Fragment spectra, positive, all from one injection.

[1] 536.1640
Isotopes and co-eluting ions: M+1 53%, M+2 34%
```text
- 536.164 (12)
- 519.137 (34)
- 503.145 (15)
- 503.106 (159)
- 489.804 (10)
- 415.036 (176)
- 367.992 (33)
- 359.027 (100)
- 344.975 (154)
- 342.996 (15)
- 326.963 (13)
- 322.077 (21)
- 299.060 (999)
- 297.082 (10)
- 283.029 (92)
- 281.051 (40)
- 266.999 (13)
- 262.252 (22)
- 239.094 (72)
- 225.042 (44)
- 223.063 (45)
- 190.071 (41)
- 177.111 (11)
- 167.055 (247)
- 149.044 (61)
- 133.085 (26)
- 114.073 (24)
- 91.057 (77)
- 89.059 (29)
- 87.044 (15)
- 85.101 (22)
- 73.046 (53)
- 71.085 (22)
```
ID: Reads as siloxane background ion. tR 1.7 min. CE 35.

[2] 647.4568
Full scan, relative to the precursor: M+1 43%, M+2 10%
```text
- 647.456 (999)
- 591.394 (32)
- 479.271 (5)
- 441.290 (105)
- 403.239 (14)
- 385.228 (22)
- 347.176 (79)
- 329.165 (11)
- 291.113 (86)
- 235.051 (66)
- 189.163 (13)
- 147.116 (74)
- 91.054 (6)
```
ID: [M+H]+ of C42H63O3P; best candidate, uncertain: Irgafos 168, CC(C)(C)c1ccc(OP(Oc2ccc(C(C)(C)C)cc2C(C)(C)C)Oc2ccc(C(C)(C)C)cc2C(C)(C)C)c(C(C)(C)C)c1. Likely class: Benzene and substituted derivatives. tR 1.7 min. CE 35.
Annotated peaks: 647.456 = precursor; 591.394 = C38H56O3P+ (loss of C4H8); 403.239 = C24H36O3P+; 347.176 = C20H28O3P+; 291.113 = C16H20O3P+; 235.051 = C12H12O3P+; 189.163 = C14H21+; 147.116 = C11H15+; 91.054 = C7H7+
Ranked candidates for C42H63O3P [M+H]+: Irgafos 168, CC(C)(C)c1ccc(OP(Oc2ccc(C(C)(C)C)cc2C(C)(C)C)Oc2ccc(C(C)(C)C)cc2C(C)(C)C)c(C(C)(C)C)c1 0.62; tris(3,5-ditert-butylphenyl) phosphite, CC(C)(C)c1cc(OP(Oc2cc(C(C)(C)C)cc(C(C)(C)C)c2)Oc2cc(C(C)(C)C)cc(C(C)(C)C)c2)cc(C(C)(C)C)c1 0.04; not listed 0.34

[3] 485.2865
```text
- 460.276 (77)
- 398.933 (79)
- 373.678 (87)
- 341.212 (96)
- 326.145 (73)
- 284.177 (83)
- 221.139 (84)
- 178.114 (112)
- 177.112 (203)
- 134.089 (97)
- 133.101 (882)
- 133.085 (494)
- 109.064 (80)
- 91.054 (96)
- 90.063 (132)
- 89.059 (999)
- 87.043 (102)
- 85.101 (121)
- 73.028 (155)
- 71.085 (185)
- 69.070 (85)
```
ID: [M+H]+ of C29H40O6; best candidate, uncertain: CCCc1ccc(C2OC(C(O)CO)C3OC(c4ccc(CCC)cc4)OC(CCC)C3O2)cc1. tR 1.8 min. CE 35.
Annotated peaks: 133.101 = C10H13+; 109.064 = C7H9O+; 91.054 = C7H7+; 87.043 = C4H7O2+; 85.101 = C6H13+; 73.028 = C3H5O2+; 71.085 = C5H11+; 69.070 = C5H9+
Ranked candidates for C29H40O6 [M+H]+: CCCc1ccc(C2OC(C(O)CO)C3OC(c4ccc(CCC)cc4)OC(CCC)C3O2)cc1 0.64; not listed 0.36

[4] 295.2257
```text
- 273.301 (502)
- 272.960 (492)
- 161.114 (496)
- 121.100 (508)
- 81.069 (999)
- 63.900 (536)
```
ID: Ion formula probably C18H31O3+. Much of the strong signal is not assigned to this ion. tR 1.9 min. CE 35.

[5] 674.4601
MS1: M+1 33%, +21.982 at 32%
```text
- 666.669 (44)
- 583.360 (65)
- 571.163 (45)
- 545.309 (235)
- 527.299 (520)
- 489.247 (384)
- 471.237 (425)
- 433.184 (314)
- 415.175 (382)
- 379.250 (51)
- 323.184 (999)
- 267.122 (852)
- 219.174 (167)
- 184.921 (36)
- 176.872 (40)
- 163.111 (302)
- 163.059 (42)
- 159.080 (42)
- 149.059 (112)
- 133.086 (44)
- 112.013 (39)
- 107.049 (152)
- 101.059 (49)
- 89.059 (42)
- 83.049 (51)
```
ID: [M+NH4]+ of C39H60O8; best candidate, uncertain: CC(C)(C)c1cc(CCC(=O)OCC(CO)(CO)COC(=O)CCc2cc(C(C)(C)C)c(O)c(C(C)(C)C)c2)cc(C(C)(C)C)c1O. Likely class: Benzene and substituted derivatives. tR 1.7 min. CE 35.
Annotated peaks: 545.309 = C31H45O8+; 489.247 = C27H37O8+; 433.184 = C23H29O8+; 323.184 = C18H27O5+; 267.122 = C14H19O5+; 219.174 = C15H23O+; 163.111 = C11H15O+; 163.059 = C6H11O5+; 159.080 = C11H11O+; 149.059 = C9H9O2+; 107.049 = C7H7O+; 101.059 = C5H9O2+; 83.049 = C5H7O+
Ranked candidates for C39H60O8 [M+NH4]+: CC(C)(C)c1cc(CCC(=O)OCC(CO)(CO)COC(=O)CCc2cc(C(C)(C)C)c(O)c(C(C)(C)C)c2)cc(C(C)(C)C)c1O 0.58; not listed 0.42

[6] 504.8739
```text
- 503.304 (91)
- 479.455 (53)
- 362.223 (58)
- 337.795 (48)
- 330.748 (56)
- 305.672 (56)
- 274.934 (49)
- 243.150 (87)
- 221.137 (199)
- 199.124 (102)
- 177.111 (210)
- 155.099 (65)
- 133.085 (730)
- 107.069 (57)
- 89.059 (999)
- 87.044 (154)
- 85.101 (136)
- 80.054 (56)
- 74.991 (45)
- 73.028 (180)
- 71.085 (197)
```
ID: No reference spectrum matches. Formula: undetermined. The spectrum may be mixed. tR 1.9 min. CE 35.

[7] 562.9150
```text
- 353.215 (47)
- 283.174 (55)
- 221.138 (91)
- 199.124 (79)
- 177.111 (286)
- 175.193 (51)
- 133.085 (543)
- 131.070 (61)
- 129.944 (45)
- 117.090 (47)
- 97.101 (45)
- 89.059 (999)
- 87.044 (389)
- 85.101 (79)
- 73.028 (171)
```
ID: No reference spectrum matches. Formula: undetermined. The spectrum may be mixed. tR 1.8 min. CE 35.

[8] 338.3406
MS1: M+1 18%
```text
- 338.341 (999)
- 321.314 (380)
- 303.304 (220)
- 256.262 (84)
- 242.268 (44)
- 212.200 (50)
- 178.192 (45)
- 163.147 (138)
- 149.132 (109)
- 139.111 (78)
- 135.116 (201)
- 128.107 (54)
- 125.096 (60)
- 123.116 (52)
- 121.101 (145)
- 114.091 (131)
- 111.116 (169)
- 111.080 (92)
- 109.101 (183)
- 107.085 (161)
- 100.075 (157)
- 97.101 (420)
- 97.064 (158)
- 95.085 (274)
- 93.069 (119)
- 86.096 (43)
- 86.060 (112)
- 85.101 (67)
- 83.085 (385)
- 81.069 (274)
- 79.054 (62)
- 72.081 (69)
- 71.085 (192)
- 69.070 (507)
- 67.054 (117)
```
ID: Likely formula C22H43NO ([M+H]+, ion C22H44NO+). Likely class: Fatty Acyls. tR 1.7 min. CE 35.
Annotated peaks: 338.341 = precursor; 321.314 = C22H41O+ (loss of NH3); 303.304 = C22H39+ (loss of H2O + NH3); 256.262 = C16H34NO+ (loss of C6H10); 212.200 = C13H26NO+; 163.147 = C12H19+; 149.132 = C11H17+; 139.111 = C9H15O+; 135.116 = C10H15+; 128.107 = C7H14NO+; 125.096 = C8H13O+; 123.116 = C9H15+; 121.101 = C9H13+; 114.091 = C6H12NO+; 111.116 = C8H15+; 111.080 = C7H11O+; 109.101 = C8H13+; 107.085 = C8H11+; 100.075 = C5H10NO+; 97.101 = C7H13+; 97.064 = C6H9O+; 95.085 = C7H11+; 93.069 = C7H9+; 86.096 = C5H12N+; 86.060 = C4H8NO+; 85.101 = C6H13+; 83.085 = C6H11+; 81.069 = C6H9+; 79.054 = C6H7+; 72.081 = C4H10N+; 71.085 = C5H11+; 69.070 = C5H9+; 67.054 = C5H7+

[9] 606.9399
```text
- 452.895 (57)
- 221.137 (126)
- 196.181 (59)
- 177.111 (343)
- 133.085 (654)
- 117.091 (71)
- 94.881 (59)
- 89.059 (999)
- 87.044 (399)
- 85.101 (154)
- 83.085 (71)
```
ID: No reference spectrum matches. Formula: undetermined. The spectrum may be mixed. tR 1.9 min. CE 35.

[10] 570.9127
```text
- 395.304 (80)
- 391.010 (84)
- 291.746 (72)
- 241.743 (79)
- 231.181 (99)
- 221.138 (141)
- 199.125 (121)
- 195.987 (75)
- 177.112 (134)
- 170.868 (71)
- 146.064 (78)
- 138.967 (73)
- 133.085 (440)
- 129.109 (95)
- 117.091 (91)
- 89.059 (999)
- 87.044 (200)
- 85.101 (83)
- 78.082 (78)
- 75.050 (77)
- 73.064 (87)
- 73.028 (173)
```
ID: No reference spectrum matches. Formula: undetermined. The spectrum may be mixed. tR 1.9 min. CE 35.

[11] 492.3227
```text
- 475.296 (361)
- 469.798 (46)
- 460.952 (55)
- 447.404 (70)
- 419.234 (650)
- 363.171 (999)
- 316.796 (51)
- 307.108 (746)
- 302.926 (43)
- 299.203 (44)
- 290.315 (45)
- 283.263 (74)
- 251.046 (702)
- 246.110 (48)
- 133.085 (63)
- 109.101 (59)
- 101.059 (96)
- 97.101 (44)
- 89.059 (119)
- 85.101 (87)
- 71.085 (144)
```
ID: [M+NH4]+ of C28H43O4P; best candidate, uncertain: bis(2,4-ditert-butylphenyl) hydrogen phosphate, CC(C)(C)c1ccc(OP(=O)(O)Oc2ccc(C(C)(C)C)cc2C(C)(C)C)c(C(C)(C)C)c1. Likely class: Organic phosphoric acids and derivatives. The spectrum may be mixed. tR 1.7 min. CE 35.
Annotated peaks: 475.296 = C28H44O4P+ (loss of NH3); 363.171 = C20H28O4P+; 307.108 = C16H20O4P+; 251.046 = C12H12O4P+; 109.101 = C8H13+; 97.101 = C7H13+; 85.101 = C6H13+; 71.085 = C5H11+
Ranked candidates for C28H43O4P [M+NH4]+: bis(2,4-ditert-butylphenyl) hydrogen phosphate, CC(C)(C)c1ccc(OP(=O)(O)Oc2ccc(C(C)(C)C)cc2C(C)(C)C)c(C(C)(C)C)c1 0.61; bis(2,6-ditert-butylphenyl) hydrogen phosphate, CC(C)(C)c1cccc(C(C)(C)C)c1OP(=O)(O)Oc1c(C(C)(C)C)cccc1C(C)(C)C 0.04; bis(3,5-ditert-butylphenyl) hydrogen phosphate, CC(C)(C)c1cc(OP(=O)(O)Oc2cc(C(C)(C)C)cc(C(C)(C)C)c2)cc(C(C)(C)C)c1 0.03; not listed 0.32

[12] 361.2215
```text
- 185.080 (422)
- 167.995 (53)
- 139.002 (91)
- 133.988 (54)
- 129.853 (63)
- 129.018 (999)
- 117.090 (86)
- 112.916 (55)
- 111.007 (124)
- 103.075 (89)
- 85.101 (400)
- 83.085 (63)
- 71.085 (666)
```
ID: [M+H]+ of C18H32O7; best candidate, uncertain: Tributyl citrate, CCCCOC(=O)CC(O)(CC(=O)OCCCC)C(=O)OCCCC. The spectrum may be mixed. tR 1.7 min. CE 35.
Annotated peaks: 185.080 = C9H13O4+; 129.018 = C5H5O4+; 117.090 = C6H13O2+; 111.007 = C5H3O3+; 103.075 = C5H11O2+; 85.101 = C6H13+; 83.085 = C6H11+; 71.085 = C5H11+
Ranked candidates for C18H32O7 [M+H]+: Tributyl citrate, CCCCOC(=O)CC(O)(CC(=O)OCCCC)C(=O)OCCCC 0.55; CCCCCCCCOC(=O)CC(O)(CC(=O)OCCCC)C(=O)O 0.17; 2-(2-dodecoxy-2-oxoethyl)-2-hydroxybutanedioic acid, CCCCCCCCCCCCOC(=O)CC(O)(CC(=O)O)C(=O)O 0.07; tris(2-methylpropyl) 2-hydroxypropane-1,2,3-tricarboxylate, CC(C)COC(=O)CC(O)(CC(=O)OCC(C)C)C(=O)OCC(C)C 0.06; not listed 0.15

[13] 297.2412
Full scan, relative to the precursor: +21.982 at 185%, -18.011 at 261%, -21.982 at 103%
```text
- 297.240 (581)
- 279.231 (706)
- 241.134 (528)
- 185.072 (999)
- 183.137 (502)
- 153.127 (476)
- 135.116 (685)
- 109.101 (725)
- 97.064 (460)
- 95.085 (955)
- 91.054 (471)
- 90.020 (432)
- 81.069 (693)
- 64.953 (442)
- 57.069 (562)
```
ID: Ion formula C18H33O3+; adduct and structure open. Likely class: Fatty Acyls. tR 1.8 min. CE 35.
Annotated peaks: 297.240 = precursor; 279.231 = C18H31O2+ (loss of H2O); 183.137 = C11H19O2+; 153.127 = C10H17O+; 135.116 = C10H15+; 109.101 = C8H13+; 97.064 = C6H9O+; 95.085 = C7H11+; 91.054 = C7H7+; 81.069 = C6H9+; 57.069 = C4H9+

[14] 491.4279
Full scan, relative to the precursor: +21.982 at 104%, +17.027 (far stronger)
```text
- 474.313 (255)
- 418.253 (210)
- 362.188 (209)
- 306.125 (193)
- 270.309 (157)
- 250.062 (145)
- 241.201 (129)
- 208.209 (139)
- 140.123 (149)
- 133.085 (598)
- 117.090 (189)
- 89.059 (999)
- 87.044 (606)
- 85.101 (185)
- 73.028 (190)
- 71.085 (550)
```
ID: Ion formula probably C28H59O6+. tR 1.7 min. CE 35.
Annotated peaks: 117.090 = C6H13O2+; 87.044 = C4H7O2+; 85.101 = C6H13+; 73.028 = C3H5O2+; 71.085 = C5H11+
Ranked candidates for C28H58O6 [M+H]+: 2-[2-[2-[2-(2-octadecoxyethoxy)ethoxy]ethoxy]ethoxy]ethanol, CCCCCCCCCCCCCCCCCCOCCOCCOCCOCCOCCO 0.45; not listed 0.55

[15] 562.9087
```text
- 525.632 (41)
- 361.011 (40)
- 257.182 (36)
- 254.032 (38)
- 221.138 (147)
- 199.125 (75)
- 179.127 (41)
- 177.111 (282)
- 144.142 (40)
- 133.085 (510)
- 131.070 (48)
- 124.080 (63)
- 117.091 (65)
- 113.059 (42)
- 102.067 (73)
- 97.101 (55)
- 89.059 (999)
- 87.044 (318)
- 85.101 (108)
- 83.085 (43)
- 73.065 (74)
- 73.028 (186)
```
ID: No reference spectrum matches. Formula: undetermined. tR 1.8 min. CE 35.

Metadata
Organism or sample type: Homo sapiens
Instrument: Obitrap ID-X Tribrid
Material: tibial bone
Decomposition stage: Skeletonised
Method: HILIC, positive ESI, metabolomics
Time: 834 days post-mortem
Clinical group: deceased body donor
Dataset: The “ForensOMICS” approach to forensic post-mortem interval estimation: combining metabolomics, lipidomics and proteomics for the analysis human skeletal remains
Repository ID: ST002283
